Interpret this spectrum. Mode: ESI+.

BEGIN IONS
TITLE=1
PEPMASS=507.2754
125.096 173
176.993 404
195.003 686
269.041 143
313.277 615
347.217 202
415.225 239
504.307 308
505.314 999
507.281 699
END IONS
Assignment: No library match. No confident formula. Observed at 432 s.

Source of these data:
Species: Homo sapiens
Mass spectrometer: maXis
Preparation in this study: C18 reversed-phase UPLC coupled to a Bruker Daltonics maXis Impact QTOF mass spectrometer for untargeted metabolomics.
Run details: method: C18 RP-UPLC, Bruker maXis Impact
Dataset: ONR Fecal match - ONR Plasma match
